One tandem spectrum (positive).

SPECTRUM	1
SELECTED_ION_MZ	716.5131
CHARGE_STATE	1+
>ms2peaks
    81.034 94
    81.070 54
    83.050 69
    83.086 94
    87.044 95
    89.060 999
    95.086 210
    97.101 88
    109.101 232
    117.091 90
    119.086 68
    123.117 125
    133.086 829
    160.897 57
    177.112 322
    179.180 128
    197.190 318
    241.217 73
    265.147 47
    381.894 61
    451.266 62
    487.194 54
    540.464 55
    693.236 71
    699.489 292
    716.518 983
Small ions: 133.086 C6H13O3+, 123.117 C9H15+, 119.086 C9H11+, 117.091 C6H13O2+, 109.101 C8H13+, 97.101 C7H13+, 95.086 C7H11+, 89.060 C4H9O2+, 87.044 C4H7O2+, 83.086 C6H11+, 83.050 C5H7O+, 81.070 C6H9+, 81.034 C5H5O+. Commonly read as 133.086 (polyethylene glycol unit), 89.060 (polyethylene glycol unit), though other structures fit. Elutes at 6.0 min.

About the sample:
Organism: Homo sapiens
Mass spectrometer: Q Exactive
Material: feces
Method: Q Exactive
Study: AMG SeedGrant
Tags: fecal, American gut, uk gut
MassIVE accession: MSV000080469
